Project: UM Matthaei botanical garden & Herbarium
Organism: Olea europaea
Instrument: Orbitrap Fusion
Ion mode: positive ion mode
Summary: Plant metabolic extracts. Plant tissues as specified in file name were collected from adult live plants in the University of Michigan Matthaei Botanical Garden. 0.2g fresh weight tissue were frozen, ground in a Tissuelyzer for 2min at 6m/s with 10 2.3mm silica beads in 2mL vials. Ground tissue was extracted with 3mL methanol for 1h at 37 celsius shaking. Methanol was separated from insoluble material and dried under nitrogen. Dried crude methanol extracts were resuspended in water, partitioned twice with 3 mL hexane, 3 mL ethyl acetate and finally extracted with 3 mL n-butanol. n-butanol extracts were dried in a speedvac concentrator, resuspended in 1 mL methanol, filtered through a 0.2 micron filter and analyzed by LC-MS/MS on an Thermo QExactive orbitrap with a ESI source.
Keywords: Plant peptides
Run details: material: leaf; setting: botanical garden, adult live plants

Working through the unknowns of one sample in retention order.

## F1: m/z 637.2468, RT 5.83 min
321.094:4[C14H18NaO7+] 369.093:3 373.125:19[C18H22NaO7+] 401.121:23[C19H22NaO8+] 475.193:10[C23H32NaO9+ loss of C6H10O5] 503.153:4[C23H28NaO11+ loss of C6H14O3] 531.148:10 535.179:42[C24H32NaO12+ loss of C5H10O2] 563.173:95[C25H32NaO13+ loss of C4H10O] 637.246:100[C29H42NaO14+ (precursor)]
ID: C29H42NaO14+; most likely C29H42O14 as [M+Na]+. No structure assigned.

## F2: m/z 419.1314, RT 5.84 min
137.060:1 237.073:2[C10H14NaO5+ loss of C9H10O4] 265.068:2[C11H14NaO6+ loss of C8H10O3] 341.099:2[C17H18NaO6+ loss of C2H6O3] 369.094:5 373.126:30[C18H22NaO7+ loss of CH2O2] 401.121:42[C19H22NaO8+ loss of H2O] 419.131:100[C19H24NaO9+ (precursor)]
ID: C19H24NaO9+; most likely C19H24O9 as [M+Na]+. No structure assigned.
Possible structures for C19H24O9 [M+Na]+ (probability): CC=C(C=O)C(CC(=O)OCCc1ccc(O)c(O)c1)C(C(=O)OC)C(O)O 45%; none of these 55%

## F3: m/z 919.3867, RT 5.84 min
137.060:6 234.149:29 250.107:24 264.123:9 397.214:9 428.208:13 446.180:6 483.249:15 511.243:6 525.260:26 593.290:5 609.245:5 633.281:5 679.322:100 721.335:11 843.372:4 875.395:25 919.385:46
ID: Mass differences fit CO2 to 875.395. No formula scored well. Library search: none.

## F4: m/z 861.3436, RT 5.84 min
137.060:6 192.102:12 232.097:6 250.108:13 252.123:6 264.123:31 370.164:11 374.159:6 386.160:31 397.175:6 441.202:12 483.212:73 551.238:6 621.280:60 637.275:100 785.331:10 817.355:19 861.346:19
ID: Mass differences fit CO2 to 817.355. No formula scored well. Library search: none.

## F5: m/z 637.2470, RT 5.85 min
137.060:2 321.094:4 369.095:2 373.125:19[C18H22NaO7+] 401.121:30[C19H22NaO8+] 475.194:17[C23H32NaO9+ loss of C6H10O5] 503.152:3 531.147:8 535.178:39[C24H32NaO12+ loss of C5H10O2] 563.173:90[C25H32NaO13+ loss of C4H10O] 637.247:100[C29H42NaO14+ (precursor)]
ID: C29H42NaO14+; most likely C29H42O14 as [M+Na]+. No structure assigned.

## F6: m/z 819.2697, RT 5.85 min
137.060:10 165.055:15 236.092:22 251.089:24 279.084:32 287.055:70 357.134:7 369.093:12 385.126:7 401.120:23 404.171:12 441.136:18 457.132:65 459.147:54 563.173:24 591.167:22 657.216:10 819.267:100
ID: Mass differences fit C6H10O5 to 657.216. No formula scored well. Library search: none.

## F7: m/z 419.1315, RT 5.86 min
106.066:3 137.060:2 166.086:3 237.074:1 265.069:2 341.098:2 369.094:6 373.126:29[C18H22NaO7+ loss of CH2O2] 401.120:39[C19H22NaO8+ loss of H2O] 419.131:100[C19H24NaO9+ (precursor)]
ID: C19H24NaO9+; most likely C19H24O9 as [M+Na]+. No structure assigned.
Possible structures for C19H24O9 [M+Na]+ (probability): CC=C(C=O)C(CC(=O)OCCc1ccc(O)c(O)c1)C(C(=O)OC)C(O)O 45%; none of these 55%

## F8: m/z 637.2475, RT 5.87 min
137.060:3 321.094:3 339.105:5[C14H20NaO8+] 369.094:3 373.126:22[C18H22NaO7+] 401.121:28[C19H22NaO8+] 457.184:4 475.194:10[C23H32NaO9+ loss of C6H10O5] 503.153:4[C23H28NaO11+ loss of C6H14O3] 531.148:9 535.179:38[C24H32NaO12+ loss of C5H10O2] 563.173:100[C25H32NaO13+ loss of C4H10O] 619.237:4[C29H40NaO13+ loss of H2O] 637.247:100[C29H42NaO14+ (precursor)]
ID: C29H42NaO14+; most likely C29H42O14 as [M+Na]+. No structure assigned.

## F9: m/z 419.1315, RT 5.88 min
106.065:2 121.065:2[C8H9O+] 137.060:1 166.086:1 237.074:2[C10H14NaO5+ loss of C9H10O4] 265.069:2[C11H14NaO6+ loss of C8H10O3] 341.100:3[C17H18NaO6+ loss of C2H6O3] 369.093:5 373.125:30[C18H22NaO7+ loss of CH2O2] 401.120:40[C19H22NaO8+ loss of H2O] 419.131:100[C19H24NaO9+ (precursor)]
ID: C19H24NaO9+; most likely C19H24O9 as [M+Na]+. No structure assigned.
Possible structures for C19H24O9 [M+Na]+ (probability): CC=C(C=O)C(CC(=O)OCCc1ccc(O)c(O)c1)C(C(=O)OC)C(O)O 45%; none of these 55%

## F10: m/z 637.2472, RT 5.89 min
137.059:3 321.094:3 321.131:2 339.104:6[C14H20NaO8+] 369.095:3 373.126:19[C18H22NaO7+] 397.213:2 401.121:20[C19H22NaO8+] 461.141:2 475.194:8[C23H32NaO9+ loss of C6H10O5] 503.151:4 531.148:10 535.179:44[C24H32NaO12+ loss of C5H10O2] 563.173:88[C25H32NaO13+ loss of C4H10O] 619.237:4[C29H40NaO13+ loss of H2O] 637.247:100[C29H42NaO14+ (precursor)]
ID: C29H42NaO14+; most likely C29H42O14 as [M+Na]+. No structure assigned.

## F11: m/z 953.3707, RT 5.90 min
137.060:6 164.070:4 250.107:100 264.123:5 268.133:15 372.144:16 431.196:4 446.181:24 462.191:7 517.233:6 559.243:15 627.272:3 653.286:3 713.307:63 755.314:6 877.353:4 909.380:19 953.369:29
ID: Mass differences fit CO2 to 909.380. No formula scored well. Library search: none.

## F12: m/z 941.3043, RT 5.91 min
121.065:2 137.060:6 138.063:1 265.069:2[C11H14NaO6+] 369.094:11[C18H18NaO7+] 373.126:21[C18H22NaO7+] 383.110:6[C19H20NaO7+] 385.125:5[C19H22NaO7+] 400.113:2 401.120:44[C19H22NaO8+] 429.114:2 563.174:34[C25H32NaO13+] 579.168:42[C25H32NaO14+] 580.175:8[C25H33NaO14+•] 581.184:38[C25H34NaO14+] 591.169:24[C26H32NaO14+] 779.254:3 941.303:100[C44H54NaO21+ (precursor)]
ID: Tentative composition C44H54NaO21+.

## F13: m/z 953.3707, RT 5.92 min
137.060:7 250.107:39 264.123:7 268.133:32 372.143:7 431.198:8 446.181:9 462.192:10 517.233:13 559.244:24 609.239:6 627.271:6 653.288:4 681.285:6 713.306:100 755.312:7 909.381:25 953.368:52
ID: Mass differences fit CO2 to 909.381. No formula scored well. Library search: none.

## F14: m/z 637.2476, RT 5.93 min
137.060:6 321.094:3 321.129:2 339.105:8[C14H20NaO8+] 369.095:3[C18H18NaO7+] 373.125:15[C18H22NaO7+] 401.121:25[C19H22NaO8+] 401.170:2 457.181:5 475.193:10[C23H32NaO9+ loss of C6H10O5] 503.151:7[C23H28NaO11+ loss of C6H14O3] 531.148:8 535.178:38[C24H32NaO12+ loss of C5H10O2] 563.174:77[C25H32NaO13+ loss of C4H10O] 619.233:2 637.246:100[C29H42NaO14+ (precursor)]
ID: C29H42NaO14+; most likely C29H42O14 as [M+Na]+. No structure assigned.

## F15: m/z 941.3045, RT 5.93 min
137.060:7 165.054:1 265.068:2[C11H14NaO6+] 369.094:12[C18H18NaO7+] 373.125:22[C18H22NaO7+] 383.110:7[C19H20NaO7+] 385.127:4[C19H22NaO7+] 400.113:1 401.121:47[C19H22NaO8+] 429.116:1 563.173:39[C25H32NaO13+] 579.168:39[C25H32NaO14+] 580.177:8 581.184:36[C25H34NaO14+] 591.168:24[C26H32NaO14+] 615.266:1 779.255:6[C40H43O16+ loss of C4H11NaO5] 941.304:100[C44H54NaO21+ (precursor)]
ID: Tentative composition C44H54NaO21+.

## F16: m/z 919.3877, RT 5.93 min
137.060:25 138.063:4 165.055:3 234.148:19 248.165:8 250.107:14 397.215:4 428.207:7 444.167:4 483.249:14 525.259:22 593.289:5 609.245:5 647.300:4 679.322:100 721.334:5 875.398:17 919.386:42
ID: Mass differences fit CO2 to 875.398. No formula scored well. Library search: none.

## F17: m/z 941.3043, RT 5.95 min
137.060:6 138.063:2 165.054:1 265.069:1 369.094:12[C18H18NaO7+] 373.126:20[C18H22NaO7+] 383.110:8[C19H20NaO7+] 385.127:4[C21H21O7+] 400.114:2 401.121:43[C19H22NaO8+] 429.118:1 563.173:37[C25H32NaO13+] 579.168:44[C25H32NaO14+] 580.176:9[C25H33NaO14+•] 581.184:39[C25H34NaO14+] 591.168:23[C26H32NaO14+] 779.251:2[C38H44NaO16+ loss of C6H10O5] 941.304:100[C44H54NaO21+ (precursor)]
ID: Tentative composition C44H54NaO21+.

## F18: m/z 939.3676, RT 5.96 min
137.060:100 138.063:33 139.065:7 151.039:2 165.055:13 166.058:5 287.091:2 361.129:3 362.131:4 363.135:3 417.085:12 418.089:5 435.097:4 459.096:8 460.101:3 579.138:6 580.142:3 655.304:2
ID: C44H60NO21+; most likely C44H56O21 as [M+NH4]+. No structure assigned. What was isolated is the M+1 isotope of that ion.

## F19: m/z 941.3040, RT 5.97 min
137.060:6 138.063:2 265.069:2[C11H14NaO6+] 369.094:12[C18H18NaO7+] 373.125:18[C18H22NaO7+] 383.109:7 385.126:4[C19H22NaO7+] 401.067:2 401.121:44[C19H22NaO8+] 429.115:3[C20H22NaO9+] 563.173:33[C25H32NaO13+] 579.168:42[C25H32NaO14+] 579.259:2[C33H39O9+] 580.177:7 581.183:34[C25H34NaO14+] 591.169:20[C26H32NaO14+] 779.252:7[C38H44NaO16+ loss of C6H10O5] 941.304:100[C44H54NaO21+ (precursor)]
ID: Tentative composition C44H54NaO21+.

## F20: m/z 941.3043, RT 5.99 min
137.060:9 264.303:2 369.093:11 373.127:12[C18H22NaO7+] 383.111:6[C19H20NaO7+] 397.093:3 401.120:41[C19H22NaO8+] 429.117:17[C20H22NaO9+] 505.212:2[C19H37O15+] 563.174:30[C25H32NaO13+] 579.171:15[C27H31O14+] 581.185:12 591.169:23[C26H32NaO14+] 747.230:5[C30H44NaO20+ loss of C14H10O] 748.067:2 761.243:4[C38H42NaO15+ loss of C6H12O6] 779.252:29[C38H44NaO16+ loss of C6H10O5] 941.304:100[C44H54NaO21+ (precursor)]
ID: Tentative composition C44H54NaO21+.

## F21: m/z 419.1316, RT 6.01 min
121.065:2[C8H9O+] 137.060:1 237.074:2 265.069:2[C11H14NaO6+ loss of C8H10O3] 341.099:2[C17H18NaO6+ loss of C2H6O3] 369.094:6 373.125:31[C18H22NaO7+ loss of CH2O2] 401.120:40[C19H22NaO8+ loss of H2O] 419.131:100[C19H24NaO9+ (precursor)]
ID: C19H24NaO9+; most likely C19H24O9 as [M+Na]+. No structure assigned.
Possible structures for C19H24O9 [M+Na]+ (probability): CC=C(C=O)C(CC(=O)OCCc1ccc(O)c(O)c1)C(C(=O)OC)C(O)O 45%; none of these 55%

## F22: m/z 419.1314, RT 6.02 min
121.065:3[C8H9O+] 223.079:1 237.073:2[C10H14NaO5+ loss of C9H10O4] 265.068:2[C11H14NaO6+ loss of C8H10O3] 283.078:1 341.099:2[C17H18NaO6+ loss of C2H6O3] 369.094:6 373.125:31[C18H22NaO7+ loss of CH2O2] 401.120:40[C19H22NaO8+ loss of H2O] 419.131:100[C19H24NaO9+ (precursor)]
ID: C19H24NaO9+; most likely C19H24O9 as [M+Na]+. No structure assigned.
Possible structures for C19H24O9 [M+Na]+ (probability): CC=C(C=O)C(CC(=O)OCCc1ccc(O)c(O)c1)C(C(=O)OC)C(O)O 45%; none of these 55%

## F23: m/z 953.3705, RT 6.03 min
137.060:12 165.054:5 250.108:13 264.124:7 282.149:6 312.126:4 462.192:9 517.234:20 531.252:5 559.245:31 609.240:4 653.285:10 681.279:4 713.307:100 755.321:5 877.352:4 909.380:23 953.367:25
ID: Mass differences fit CO2 to 909.380. No formula scored well. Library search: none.

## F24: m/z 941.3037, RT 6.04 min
137.060:13 151.039:2 192.102:4 271.059:4[C15H11O5+] 369.095:18[C18H18NaO7+] 373.126:11[C18H22NaO7+] 383.110:5[C19H20NaO7+] 385.125:3 401.121:82[C19H22NaO8+] 563.174:66[C25H32NaO13+] 579.169:23 580.180:4 581.184:25[C25H34NaO14+] 591.167:18[C26H32NaO14+] 633.212:10 656.297:3 657.293:7 941.303:100[C44H54NaO21+ (precursor)]
ID: Tentative composition C44H54NaO21+.

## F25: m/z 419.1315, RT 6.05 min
137.060:3 138.063:1 208.061:1 209.064:1 222.076:24 223.079:26 237.073:2 265.068:2[C11H14NaO6+ loss of C8H10O3] 341.100:3[C17H18NaO6+ loss of C2H6O3] 345.116:6 369.094:6 373.125:32[C18H22NaO7+ loss of CH2O2] 401.120:40[C19H22NaO8+ loss of H2O] 419.131:100[C19H24NaO9+ (precursor)]
ID: C19H24NaO9+; most likely C19H24O9 as [M+Na]+. No structure assigned.
Possible structures for C19H24O9 [M+Na]+ (probability): CC=C(C=O)C(CC(=O)OCCc1ccc(O)c(O)c1)C(C(=O)OC)C(O)O 45%; none of these 55%
